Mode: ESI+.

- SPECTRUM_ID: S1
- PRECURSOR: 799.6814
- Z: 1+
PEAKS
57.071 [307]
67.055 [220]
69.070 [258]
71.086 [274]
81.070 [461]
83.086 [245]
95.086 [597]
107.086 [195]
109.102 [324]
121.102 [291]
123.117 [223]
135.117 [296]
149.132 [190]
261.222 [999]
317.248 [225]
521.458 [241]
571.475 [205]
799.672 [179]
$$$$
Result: Ion formula probably C51H91O6+. Observed at 829 s.

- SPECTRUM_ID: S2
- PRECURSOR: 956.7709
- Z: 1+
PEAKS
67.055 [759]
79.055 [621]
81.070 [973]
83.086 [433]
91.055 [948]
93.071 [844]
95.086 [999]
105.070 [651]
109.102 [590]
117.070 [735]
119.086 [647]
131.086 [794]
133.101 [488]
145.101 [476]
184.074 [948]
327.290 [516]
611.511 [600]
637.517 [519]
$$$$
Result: Low-mass fragments fit 95.086 C7H11+, 91.055 C7H7+, 81.070 C6H9+. Formula: undetermined. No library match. Observed at 839 s.

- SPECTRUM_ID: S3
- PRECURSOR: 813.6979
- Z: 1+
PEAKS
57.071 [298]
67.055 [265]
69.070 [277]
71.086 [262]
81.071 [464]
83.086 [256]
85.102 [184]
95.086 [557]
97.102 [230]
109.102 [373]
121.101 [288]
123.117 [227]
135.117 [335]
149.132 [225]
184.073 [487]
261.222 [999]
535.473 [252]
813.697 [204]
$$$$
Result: Low-mass fragments fit 109.102 C8H13+, 95.086 C7H11+, 81.071 C6H9+. Formula: undetermined. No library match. Observed at 842 s.

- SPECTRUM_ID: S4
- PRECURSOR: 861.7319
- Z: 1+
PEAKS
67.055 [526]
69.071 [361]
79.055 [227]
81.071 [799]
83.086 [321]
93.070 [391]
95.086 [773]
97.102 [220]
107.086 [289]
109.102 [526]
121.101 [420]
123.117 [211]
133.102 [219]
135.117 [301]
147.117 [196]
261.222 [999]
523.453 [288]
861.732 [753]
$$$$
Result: Low-mass fragments fit 109.102 C8H13+, 95.086 C7H11+, 81.071 C6H9+. Formula: undetermined. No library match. Observed at 855 s.

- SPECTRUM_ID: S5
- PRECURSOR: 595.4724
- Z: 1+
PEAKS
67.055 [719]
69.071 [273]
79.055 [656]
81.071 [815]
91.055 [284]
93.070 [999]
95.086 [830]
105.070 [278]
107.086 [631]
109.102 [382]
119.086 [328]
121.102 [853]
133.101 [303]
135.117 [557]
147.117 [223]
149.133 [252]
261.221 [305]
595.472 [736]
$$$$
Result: Ion formula probably C39H63O4+. Observed at 859 s.

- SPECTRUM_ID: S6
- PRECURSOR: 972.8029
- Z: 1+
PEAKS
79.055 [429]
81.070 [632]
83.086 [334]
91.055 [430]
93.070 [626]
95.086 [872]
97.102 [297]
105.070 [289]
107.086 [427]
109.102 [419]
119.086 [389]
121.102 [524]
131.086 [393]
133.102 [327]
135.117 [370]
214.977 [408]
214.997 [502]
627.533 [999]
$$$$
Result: The ion is C63H106NO6+. Observed at 863 s.

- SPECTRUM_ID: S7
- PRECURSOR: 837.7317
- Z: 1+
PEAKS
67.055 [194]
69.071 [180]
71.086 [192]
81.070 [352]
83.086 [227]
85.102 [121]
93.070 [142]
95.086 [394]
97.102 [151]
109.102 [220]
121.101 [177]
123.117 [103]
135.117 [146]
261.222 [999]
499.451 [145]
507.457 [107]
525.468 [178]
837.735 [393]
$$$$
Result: Low-mass fragments fit 95.086 C7H11+, 83.086 C6H11+, 81.070 C6H9+. Formula: undetermined. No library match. Observed at 875 s.

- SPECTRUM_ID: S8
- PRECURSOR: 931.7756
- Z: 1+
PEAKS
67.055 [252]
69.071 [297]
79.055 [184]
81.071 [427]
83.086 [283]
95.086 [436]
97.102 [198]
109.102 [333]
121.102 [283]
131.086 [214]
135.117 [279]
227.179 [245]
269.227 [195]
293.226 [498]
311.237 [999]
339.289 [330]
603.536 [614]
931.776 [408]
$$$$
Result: Ion C61H103O6+, likely [M+H]+ of C61H102O6; structure open. Observed at 877 s.

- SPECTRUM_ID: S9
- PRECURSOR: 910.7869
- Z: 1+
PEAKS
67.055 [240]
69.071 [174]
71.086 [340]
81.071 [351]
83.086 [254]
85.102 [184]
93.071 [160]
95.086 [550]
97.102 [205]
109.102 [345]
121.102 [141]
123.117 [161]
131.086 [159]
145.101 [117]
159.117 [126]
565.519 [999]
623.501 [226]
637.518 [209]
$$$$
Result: The ion is C58H104NO6+. Likely class: Glycerolipids. Observed at 886 s.

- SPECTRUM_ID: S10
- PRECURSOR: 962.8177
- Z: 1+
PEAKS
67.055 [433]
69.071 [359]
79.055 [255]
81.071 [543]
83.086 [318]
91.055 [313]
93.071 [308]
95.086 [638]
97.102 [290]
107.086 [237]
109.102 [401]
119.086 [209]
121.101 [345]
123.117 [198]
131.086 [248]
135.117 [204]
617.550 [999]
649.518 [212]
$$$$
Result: The ion is C62H108NO6+. Likely class: Glycerolipids. Observed at 887 s.

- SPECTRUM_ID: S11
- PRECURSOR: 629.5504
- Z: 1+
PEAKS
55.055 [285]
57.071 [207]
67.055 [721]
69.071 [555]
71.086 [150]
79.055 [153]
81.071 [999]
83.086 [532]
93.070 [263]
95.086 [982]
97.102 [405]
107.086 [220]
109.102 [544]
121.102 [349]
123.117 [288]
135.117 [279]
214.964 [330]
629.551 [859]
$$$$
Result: Ion formula probably C41H73O4+. Observed at 893 s.

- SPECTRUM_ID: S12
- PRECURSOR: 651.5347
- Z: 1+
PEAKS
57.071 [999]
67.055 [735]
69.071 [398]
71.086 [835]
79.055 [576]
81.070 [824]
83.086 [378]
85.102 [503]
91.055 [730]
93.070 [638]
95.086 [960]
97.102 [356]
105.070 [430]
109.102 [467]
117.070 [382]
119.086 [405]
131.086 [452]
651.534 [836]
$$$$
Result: Ion formula probably C43H71O4+. Observed at 901 s.

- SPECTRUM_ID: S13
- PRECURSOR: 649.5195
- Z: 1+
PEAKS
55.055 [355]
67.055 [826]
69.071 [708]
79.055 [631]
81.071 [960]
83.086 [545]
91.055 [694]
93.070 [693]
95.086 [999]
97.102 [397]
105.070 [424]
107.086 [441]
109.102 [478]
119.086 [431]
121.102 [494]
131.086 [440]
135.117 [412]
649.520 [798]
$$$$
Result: Ion formula probably C41H70NaO4+. Another ion of the same compound would help confirm this. Observed at 901 s.

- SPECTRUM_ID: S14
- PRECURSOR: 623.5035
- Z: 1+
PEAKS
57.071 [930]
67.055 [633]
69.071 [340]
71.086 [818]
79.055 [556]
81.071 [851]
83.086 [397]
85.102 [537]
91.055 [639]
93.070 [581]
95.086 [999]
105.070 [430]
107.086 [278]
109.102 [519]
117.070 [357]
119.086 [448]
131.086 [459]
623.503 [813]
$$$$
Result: Ion formula probably C41H67O4+. Observed at 902 s.

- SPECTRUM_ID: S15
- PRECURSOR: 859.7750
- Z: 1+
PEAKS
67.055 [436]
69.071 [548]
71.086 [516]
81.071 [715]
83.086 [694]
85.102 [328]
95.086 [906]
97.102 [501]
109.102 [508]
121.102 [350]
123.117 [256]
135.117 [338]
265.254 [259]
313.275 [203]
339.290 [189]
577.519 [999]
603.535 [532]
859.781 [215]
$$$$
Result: The ion is C55H103O6+. Likely class: Glycerolipids. Observed at 914 s.

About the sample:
Source: Danio rerio
Instrument: Thermo Q Exactive HF-X Orbitrap
Preparation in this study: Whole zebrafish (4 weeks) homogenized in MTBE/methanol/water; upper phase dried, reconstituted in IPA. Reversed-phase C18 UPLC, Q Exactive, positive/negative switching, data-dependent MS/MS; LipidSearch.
Time: 4 weeks
Genotype: wild type
Method: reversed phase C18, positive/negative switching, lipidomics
Material: muscle
Sample: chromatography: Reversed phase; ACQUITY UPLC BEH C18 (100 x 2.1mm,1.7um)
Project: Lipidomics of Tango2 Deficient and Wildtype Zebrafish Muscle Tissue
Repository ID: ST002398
